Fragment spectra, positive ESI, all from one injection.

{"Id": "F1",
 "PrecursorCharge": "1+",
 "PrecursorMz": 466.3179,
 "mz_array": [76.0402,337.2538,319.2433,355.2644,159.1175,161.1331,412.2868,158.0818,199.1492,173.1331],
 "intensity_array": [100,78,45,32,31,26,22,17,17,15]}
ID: [M+H]+ of C26H43NO6; best candidate, uncertain: glycohyocholic acid, CC(CCC(=O)NCC(=O)O)C1CCC2C3C(O)C(O)C4CC(O)CCC4(C)C3CCC12C. Class: Steroids and steroid derivatives. RT 14.7 min.
Peaks:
- 76.0402: C2H6NO2+
- 158.0818: C7H12NO3+
- 159.1175: C12H15+
- 161.1331: C12H17+
- 173.1331: C13H17+
- 199.1492: C15H19+
- 319.2433: C24H31+
- 337.2538: C24H33O+
- 355.2644: C24H35O2+
- 412.2868: C26H38NO3+
Ranked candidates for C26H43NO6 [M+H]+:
- glycohyocholic acid, CC(CCC(=O)NCC(=O)O)C1CCC2C3C(O)C(O)C4CC(O)CCC4(C)C3CCC12C (0.68)
- not listed (0.32)

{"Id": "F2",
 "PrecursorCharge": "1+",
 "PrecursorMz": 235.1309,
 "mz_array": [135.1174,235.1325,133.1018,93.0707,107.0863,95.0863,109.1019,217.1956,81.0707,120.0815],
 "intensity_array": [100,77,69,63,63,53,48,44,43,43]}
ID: By mass alone: 135.1174 C10H15+, 109.1019 C8H13+, 107.0863 C8H11+, 95.0863 C7H11+, 93.0707 C7H9+, 81.0707 C6H9+. RT 14.8 min.

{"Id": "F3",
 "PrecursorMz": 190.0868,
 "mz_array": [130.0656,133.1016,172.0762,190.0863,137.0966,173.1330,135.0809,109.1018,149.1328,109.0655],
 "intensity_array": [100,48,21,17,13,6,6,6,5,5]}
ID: [M+H]+ of C11H11NO2; best candidate, uncertain: Indole-3-propionic acid, O=C(O)CCc1c[nH]c2ccccc12. Class: Indoles and derivatives. RT 14.8 min.
Peaks:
- 109.0655: C7H9O+
- 130.0656: C9H8N+
- 135.0809: C9H11O+
- 172.0762: C11H10NO+
- 190.0863: C11H12NO2+ precursor
Ranked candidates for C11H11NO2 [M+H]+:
- Indole-3-propionic acid, O=C(O)CCc1c[nH]c2ccccc12 (0.58)
- not listed (0.42)

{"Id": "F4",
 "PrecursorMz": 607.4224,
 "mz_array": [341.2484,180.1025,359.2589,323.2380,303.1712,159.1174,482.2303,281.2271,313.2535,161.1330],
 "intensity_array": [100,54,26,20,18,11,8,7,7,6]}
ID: Best ion formula, uncertain: C35H59O8+. RT 14.8 min.
Peaks:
- 159.1174: C12H15+
- 161.1330: C12H17+
- 281.2271: C21H29+
- 313.2535: C22H33O+
- 323.2380: C23H31O+
- 341.2484: C23H33O2+
- 359.2589: C23H35O3+

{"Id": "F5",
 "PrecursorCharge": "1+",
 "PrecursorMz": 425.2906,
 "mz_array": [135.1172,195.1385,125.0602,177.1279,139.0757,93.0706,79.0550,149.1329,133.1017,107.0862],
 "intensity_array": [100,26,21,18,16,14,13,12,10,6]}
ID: Best ion formula, uncertain: C24H41O6+. RT 14.8 min.
Peaks:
- 79.0550: C6H7+
- 93.0706: C7H9+
- 107.0862: C8H11+
- 125.0602: C7H9O2+
- 133.1017: C10H13+
- 135.1172: C10H15+
- 139.0757: C8H11O2+
- 149.1329: C11H17+
- 177.1279: C12H17O+
- 195.1385: C12H19O2+
Ranked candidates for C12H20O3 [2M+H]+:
- cucurbic acid, CCC=CCC1C(O)CCC1CC(=O)O (0.16)
- not listed (0.84)

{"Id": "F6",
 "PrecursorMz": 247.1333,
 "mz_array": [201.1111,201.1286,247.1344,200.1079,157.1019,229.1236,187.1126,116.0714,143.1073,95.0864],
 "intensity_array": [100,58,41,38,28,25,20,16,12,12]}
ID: Composition C15H19O3+; not identified further. RT 14.8 min.
Peaks:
- 95.0864: C7H11+
- 143.1073: C8H15O2+
- 157.1019: C12H13+
- 187.1126: C13H15O+
- 201.1286: C14H17O+
- 229.1236: C15H17O2+
- 247.1344: C15H19O3+ precursor
Ranked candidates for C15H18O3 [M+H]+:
- Loxoprofen, CC(C(=O)O)c1ccc(CC2CCCC2=O)cc1 (0.11)
- 7alpha-Hydroxydehydrocostus lactone, C=C1CCC2(O)C(=C)C(=O)OC2C2C(=C)CCC12 (0.04)
- not listed (0.85)

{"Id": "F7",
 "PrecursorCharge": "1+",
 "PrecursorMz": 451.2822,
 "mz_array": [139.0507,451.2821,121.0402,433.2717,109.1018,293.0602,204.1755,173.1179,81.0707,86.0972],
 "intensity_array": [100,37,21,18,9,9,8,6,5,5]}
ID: Best ion formula, uncertain: C24H39N2O6+. RT 14.8 min.
Peaks:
- 81.0707: C6H9+
- 86.0972: C5H12N+
- 109.1018: C8H13+
- 121.0402: C6H5N2O+
- 139.0507: C6H7N2O2+
- 173.1179: C9H17O3+
- 204.1755: C14H22N+
- 433.2717: C24H37N2O5+
- 451.2821: C24H39N2O6+ precursor

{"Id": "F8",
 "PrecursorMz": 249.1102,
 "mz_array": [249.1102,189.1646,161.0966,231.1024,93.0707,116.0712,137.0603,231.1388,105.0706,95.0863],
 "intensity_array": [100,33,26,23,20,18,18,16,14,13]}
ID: By mass alone: 116.0712 C5H10NO2+, 105.0706 C8H9+, 95.0863 C7H11+, 93.0707 C7H9+. RT 14.8 min.

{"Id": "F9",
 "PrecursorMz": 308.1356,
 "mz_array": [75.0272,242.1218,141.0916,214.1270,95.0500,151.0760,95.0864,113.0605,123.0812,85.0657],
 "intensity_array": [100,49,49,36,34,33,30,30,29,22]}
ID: Best ion formula, uncertain: C13H26NO3S2+. RT 14.8 min.
Peaks:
- 75.0272: C3H7S+
- 85.0657: C5H9O+
- 95.0500: C6H7O+
- 95.0864: C7H11+
- 113.0605: C6H9O2+
- 123.0812: C8H11O+
- 141.0916: C8H13O2+
- 151.0760: C9H11O2+
- 214.1270: C11H20NOS+
- 242.1218: C12H20NO2S+

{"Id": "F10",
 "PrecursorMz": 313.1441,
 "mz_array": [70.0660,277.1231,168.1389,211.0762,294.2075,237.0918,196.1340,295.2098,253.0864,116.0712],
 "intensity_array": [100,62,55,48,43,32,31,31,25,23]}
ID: Mass differences fit 2 H2O to 277.1231. By mass alone: 116.0712 C5H10NO2+, 70.0660 C4H8N+. RT 14.9 min.

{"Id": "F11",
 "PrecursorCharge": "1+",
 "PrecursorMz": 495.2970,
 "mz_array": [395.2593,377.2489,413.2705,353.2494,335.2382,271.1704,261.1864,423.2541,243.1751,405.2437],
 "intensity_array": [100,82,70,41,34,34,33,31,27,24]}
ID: Likely formula C27H42O8 ([M+H]+, ion C27H43O8+). RT 14.9 min.
Peaks:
- 243.1751: C17H23O+
- 261.1864: C17H25O2+
- 271.1704: C18H23O2+
- 335.2382: C24H31O+
- 353.2494: C24H33O2+
- 377.2489: C26H33O2+
- 395.2593: C26H35O3+
- 405.2437: C27H33O3+
- 413.2705: C26H37O4+
- 423.2541: C27H35O4+

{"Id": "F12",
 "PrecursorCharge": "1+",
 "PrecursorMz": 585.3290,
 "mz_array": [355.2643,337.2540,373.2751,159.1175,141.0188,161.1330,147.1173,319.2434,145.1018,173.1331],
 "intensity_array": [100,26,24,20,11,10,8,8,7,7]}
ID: Likely formula C30H48O11 ([M+H]+, ion C30H49O11+). Class: Steroids and steroid derivatives. RT 14.9 min.
Peaks:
- 141.0188: C6H5O4+
- 145.1018: C11H13+
- 147.1173: C11H15+
- 159.1175: C12H15+
- 161.1330: C12H17+
- 173.1331: C13H17+
- 319.2434: C24H31+
- 355.2643: C24H35O2+
- 373.2751: C24H37O3+
Ranked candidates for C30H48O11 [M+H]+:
- hyocholate 6-O-(beta-glucuronate), CC(CCC(=O)O)C1CCC2C3C(O)C(OC4OC(C(=O)O)C(O)C(O)C4O)C4CC(O)CCC4(C)C3CCC12C (0.08)
- CC(CCC(=O)O)C1CCC2C3C(OC4OC(C(=O)O)C(O)C(O)C4O)C(O)C4CC(O)CCC4(C)C3CCC12C (0.06)
- not listed (0.86)

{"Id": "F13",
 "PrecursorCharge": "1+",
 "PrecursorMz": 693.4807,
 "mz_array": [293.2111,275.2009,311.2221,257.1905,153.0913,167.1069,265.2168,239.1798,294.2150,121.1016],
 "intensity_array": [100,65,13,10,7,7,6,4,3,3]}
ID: Composition C36H69O12+; not identified further. RT 15.0 min.

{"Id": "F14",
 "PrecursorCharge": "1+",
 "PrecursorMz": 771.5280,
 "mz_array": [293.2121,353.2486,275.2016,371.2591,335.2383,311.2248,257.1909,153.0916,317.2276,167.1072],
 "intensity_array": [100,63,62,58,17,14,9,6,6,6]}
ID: Unknown. RT 15.0 min.

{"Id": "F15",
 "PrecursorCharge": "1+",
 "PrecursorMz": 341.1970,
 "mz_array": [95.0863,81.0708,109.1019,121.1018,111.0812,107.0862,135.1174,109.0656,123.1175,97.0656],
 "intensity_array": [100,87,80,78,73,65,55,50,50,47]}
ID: Likely formula C18H28O6 ([M+H]+, ion C18H29O6+). RT 15.0 min.
Peaks:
- 81.0708: C6H9+
- 95.0863: C7H11+
- 97.0656: C6H9O+
- 107.0862: C8H11+
- 109.0656: C7H9O+
- 109.1019: C8H13+
- 111.0812: C7H11O+
- 121.1018: C9H13+
- 123.1175: C9H15+
- 135.1174: C10H15+

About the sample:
Source: Mus musculus
Mass spectrometer: Q-Exactive
Study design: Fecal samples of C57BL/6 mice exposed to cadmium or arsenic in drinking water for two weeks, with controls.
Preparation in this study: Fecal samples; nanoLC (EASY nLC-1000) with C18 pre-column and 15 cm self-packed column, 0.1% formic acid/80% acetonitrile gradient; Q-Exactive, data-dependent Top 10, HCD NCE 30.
Strain: C57BL/6
Time: 2 weeks exposure
Method: nanoLC Q-Exactive positive DDA
Medium: drinking water
Material: feces
Study: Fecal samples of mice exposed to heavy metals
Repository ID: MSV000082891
